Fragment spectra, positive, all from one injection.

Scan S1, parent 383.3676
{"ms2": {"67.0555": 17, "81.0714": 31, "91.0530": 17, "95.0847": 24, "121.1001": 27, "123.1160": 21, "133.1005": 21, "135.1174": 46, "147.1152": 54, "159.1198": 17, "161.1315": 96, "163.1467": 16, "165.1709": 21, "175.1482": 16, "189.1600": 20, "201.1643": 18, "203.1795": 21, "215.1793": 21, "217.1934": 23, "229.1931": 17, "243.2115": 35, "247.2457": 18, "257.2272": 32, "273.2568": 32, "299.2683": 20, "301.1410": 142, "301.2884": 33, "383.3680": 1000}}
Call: Composition C28H47+; not identified further. Class: Steroids and steroid derivatives. Observed at 9.4 min.
Peak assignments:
  67.0555 C5H7+
  91.0530 C7H7+
  95.0847 C7H11+
  121.1001 C9H13+
  123.1160 C9H15+
  133.1005 C10H13+
  135.1174 C10H15+
  147.1152 C11H15+
  161.1315 C12H17+
  163.1467 C12H19+
  175.1482 C13H19+
  201.1643 C15H21+
  203.1795 C15H23+
  215.1793 C16H23+
  217.1934 C16H25+
  229.1931 C17H25+
  243.2115 C18H27+
  257.2272 C19H29+
  273.2568 C20H33+
  301.2884 C22H37+ (C6H10 lost)
  383.3680 C28H47+ precursor
Structure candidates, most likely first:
  Campesterol, CC(C)C(C)CCC(C)C1CCC2C3CC=C4CC(O)CCC4(C)C3CCC12C as [M+H-H2O]+ 10%
  C=C1CCC2(C)C(=CCC3C2CCC2(C)C(C(C)CCCC(C)C)CCC32)C1 as [M+H]+ 7%
  6alpha-hydroxycampestanol, CC(C)C(C)CCC(C)C1CCC2C3CC(O)C4CC(O)CCC4(C)C3CCC12C as [M+H-2H2O]+ 4%
  other 79%

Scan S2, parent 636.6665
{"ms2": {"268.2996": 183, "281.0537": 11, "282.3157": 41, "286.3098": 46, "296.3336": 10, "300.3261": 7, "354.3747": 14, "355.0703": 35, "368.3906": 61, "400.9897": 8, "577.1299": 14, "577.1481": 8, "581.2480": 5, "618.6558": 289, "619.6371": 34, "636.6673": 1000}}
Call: [M+H]+ of C42H85NO2; a weak lead is N-[(2S,3R)-3-hydroxyoctadecan-2-yl]tetracosanamide, CCCCCCCCCCCCCCCCCCCCCCCC(=O)NC(C)C(O)CCCCCCCCCCCCCCC or something close to it. Observed at 9.3 min.
Peak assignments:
  268.2996 C18H38N+
  282.3157 C19H40N+
  286.3098 C18H40NO+
  354.3747 C23H48NO+
  368.3906 C24H50NO+
  618.6558 C42H84NO+ (H2O lost)
  619.6371 C42H83O2+ (NH3 lost)
  636.6673 C42H86NO2+ precursor
Structure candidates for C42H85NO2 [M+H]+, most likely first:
  N-[(2S,3R)-3-hydroxyoctadecan-2-yl]tetracosanamide, CCCCCCCCCCCCCCCCCCCCCCCC(=O)NC(C)C(O)CCCCCCCCCCCCCCC 52%
  N-(1-hydroxyoctadecan-2-yl)tetracosanamide, CCCCCCCCCCCCCCCCCCCCCCCC(=O)NC(CO)CCCCCCCCCCCCCCCC 5%
  other 43%

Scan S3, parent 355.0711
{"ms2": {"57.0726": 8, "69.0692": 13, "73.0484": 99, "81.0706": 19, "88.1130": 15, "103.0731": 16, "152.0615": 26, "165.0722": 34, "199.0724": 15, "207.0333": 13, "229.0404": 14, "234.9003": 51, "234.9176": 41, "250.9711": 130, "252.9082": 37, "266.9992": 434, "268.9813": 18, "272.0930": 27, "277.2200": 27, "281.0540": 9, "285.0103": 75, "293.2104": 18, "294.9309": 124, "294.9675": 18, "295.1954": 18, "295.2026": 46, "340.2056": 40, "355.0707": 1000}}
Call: Reads as siloxane background ion. A better scan would help confirm this. Observed at 8.7 min.

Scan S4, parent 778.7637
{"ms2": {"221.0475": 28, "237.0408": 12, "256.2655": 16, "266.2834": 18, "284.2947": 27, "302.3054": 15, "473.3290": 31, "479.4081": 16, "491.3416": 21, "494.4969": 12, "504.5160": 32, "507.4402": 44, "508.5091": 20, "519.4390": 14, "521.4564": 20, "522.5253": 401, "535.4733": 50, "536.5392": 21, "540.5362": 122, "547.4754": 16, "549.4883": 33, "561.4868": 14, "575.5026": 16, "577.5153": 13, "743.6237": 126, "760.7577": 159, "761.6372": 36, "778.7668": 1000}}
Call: Tentative composition C50H100NO4+. Observed at 9.7 min.
Peak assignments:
  266.2834 C18H36N+
  284.2947 C18H38NO+
  504.5160 C34H66NO+
  508.5091 C33H66NO2+
  522.5253 C34H68NO2+
  536.5392 C35H70NO2+
  540.5362 C34H70NO3+
  760.7577 C50H98NO3+ (H2O lost)
  778.7668 C50H100NO4+ precursor
Structure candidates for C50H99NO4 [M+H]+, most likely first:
  CCCCCCCCCCCCCCCC(=O)NC(COC(=O)CCCCCCCCCCCCCCC)C(O)CCCCCCCCCCCCCCC (in silico) 12%
  other 88%

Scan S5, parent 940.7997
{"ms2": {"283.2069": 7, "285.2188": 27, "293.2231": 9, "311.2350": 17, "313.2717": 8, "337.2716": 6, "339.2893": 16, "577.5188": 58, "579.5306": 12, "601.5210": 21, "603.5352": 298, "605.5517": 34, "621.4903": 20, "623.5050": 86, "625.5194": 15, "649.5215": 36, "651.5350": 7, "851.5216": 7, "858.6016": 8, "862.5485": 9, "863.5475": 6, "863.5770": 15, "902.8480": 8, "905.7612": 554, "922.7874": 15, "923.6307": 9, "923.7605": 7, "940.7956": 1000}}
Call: Tentative composition C59H106NO7+. Observed at 9.4 min.
Peak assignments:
  285.2188 C20H29O+
  577.5188 C37H69O4+
  603.5352 C39H71O4+
  605.5517 C39H73O4+
  623.5050 C41H67O4+
  905.7612 C59H101O6+ (H2O + NH3 lost)
  940.7956 C59H106NO7+ precursor

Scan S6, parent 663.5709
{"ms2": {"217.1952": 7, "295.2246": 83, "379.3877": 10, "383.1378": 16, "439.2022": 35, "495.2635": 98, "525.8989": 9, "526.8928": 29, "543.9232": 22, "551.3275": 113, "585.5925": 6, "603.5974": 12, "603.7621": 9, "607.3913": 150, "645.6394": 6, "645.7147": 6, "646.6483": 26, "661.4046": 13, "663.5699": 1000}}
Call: Composition C45H75O3+; not identified further. A better scan would help confirm this. Observed at 10.0 min.

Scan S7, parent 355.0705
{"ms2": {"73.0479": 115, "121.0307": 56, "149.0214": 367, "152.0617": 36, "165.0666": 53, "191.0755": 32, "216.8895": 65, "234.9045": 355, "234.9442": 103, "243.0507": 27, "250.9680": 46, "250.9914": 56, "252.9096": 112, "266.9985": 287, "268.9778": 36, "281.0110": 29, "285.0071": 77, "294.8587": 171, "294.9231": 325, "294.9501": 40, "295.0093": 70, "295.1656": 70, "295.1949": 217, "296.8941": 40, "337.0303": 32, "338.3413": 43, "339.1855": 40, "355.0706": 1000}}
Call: Reads as siloxane background ion. A better scan would help confirm this. Observed at 9.6 min.

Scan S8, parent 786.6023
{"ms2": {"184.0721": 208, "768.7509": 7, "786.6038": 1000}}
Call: Composition C44H85NO8P+; not identified further. Class: Glycerophospholipids. A better scan would help confirm this. Observed at 9.5 min.
Peak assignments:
  184.0721 C5H15NO4P+
  786.6038 C44H85NO8P+ precursor

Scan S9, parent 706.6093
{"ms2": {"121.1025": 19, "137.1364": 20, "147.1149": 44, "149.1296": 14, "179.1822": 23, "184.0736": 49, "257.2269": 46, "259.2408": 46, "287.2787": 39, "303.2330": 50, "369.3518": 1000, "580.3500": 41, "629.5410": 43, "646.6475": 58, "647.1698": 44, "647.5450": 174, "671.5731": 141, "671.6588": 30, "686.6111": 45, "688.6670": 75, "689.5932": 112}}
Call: Probably CE 20:4;O, C47H76O3, as [M+NH4]+. A better scan would help confirm this. Observed at 9.3 min.
Peak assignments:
  257.2269 C19H29+
  259.2408 C19H31+
  303.2330 C20H31O2+
  369.3518 C27H45+
  671.5731 C47H75O2+ (H2O + NH3 lost)

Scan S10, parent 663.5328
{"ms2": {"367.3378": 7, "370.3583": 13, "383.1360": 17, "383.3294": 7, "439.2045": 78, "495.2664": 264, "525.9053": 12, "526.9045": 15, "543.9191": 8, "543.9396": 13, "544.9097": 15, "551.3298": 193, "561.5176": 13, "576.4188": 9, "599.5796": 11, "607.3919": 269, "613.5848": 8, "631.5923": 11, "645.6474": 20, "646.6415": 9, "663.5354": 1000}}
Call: Composition C39H76KO5+; not identified further. This ion alone may not settle the call. Observed at 8.9 min.

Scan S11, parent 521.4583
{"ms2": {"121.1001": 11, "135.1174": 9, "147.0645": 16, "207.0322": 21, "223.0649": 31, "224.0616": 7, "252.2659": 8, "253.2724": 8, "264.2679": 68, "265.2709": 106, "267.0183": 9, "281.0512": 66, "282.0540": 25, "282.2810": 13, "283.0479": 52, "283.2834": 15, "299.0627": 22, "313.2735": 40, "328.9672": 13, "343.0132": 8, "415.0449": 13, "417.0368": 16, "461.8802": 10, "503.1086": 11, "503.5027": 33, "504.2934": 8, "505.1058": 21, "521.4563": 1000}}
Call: Low-mass fragments fit 135.1174 C10H15+. No formula scored well. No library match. Observed at 9.9 min.

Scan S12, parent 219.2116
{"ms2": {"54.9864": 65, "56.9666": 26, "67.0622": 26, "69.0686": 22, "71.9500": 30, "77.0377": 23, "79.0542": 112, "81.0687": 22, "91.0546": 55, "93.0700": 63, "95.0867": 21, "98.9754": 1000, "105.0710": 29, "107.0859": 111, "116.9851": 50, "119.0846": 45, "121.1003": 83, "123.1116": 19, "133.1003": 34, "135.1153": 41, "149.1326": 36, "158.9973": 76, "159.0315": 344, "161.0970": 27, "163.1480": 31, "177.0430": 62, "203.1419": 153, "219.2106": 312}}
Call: Tentative composition C16H27+. Some main peaks are unassigned, so the spectrum may be mixed. Observed at 10.6 min.

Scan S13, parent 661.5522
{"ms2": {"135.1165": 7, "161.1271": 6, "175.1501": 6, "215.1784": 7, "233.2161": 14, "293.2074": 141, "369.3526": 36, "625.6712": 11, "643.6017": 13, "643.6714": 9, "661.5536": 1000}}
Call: Tentative composition C45H73O3+. This ion alone may not settle the call. Observed at 10.3 min.

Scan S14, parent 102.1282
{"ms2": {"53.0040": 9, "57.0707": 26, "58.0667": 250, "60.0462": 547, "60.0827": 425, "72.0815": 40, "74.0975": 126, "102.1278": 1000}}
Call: Tentative composition C6H16N+. Some main peaks are unassigned, so the spectrum may be mixed. Observed at 9.8 min.

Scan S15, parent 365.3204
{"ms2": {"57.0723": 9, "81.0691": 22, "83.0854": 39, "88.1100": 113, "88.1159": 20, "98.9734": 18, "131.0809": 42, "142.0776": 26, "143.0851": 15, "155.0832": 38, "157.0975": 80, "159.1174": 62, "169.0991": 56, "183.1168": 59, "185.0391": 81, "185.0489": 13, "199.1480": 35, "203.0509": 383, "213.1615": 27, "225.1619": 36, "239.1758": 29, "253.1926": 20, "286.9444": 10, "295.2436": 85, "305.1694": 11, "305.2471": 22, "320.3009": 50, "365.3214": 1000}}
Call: Low-mass fragments fit 159.1174 C12H15+, 83.0854 C6H11+. No formula scored well. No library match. Observed at 10.0 min.

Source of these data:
Sample metadata: run type: pooled QC
Project: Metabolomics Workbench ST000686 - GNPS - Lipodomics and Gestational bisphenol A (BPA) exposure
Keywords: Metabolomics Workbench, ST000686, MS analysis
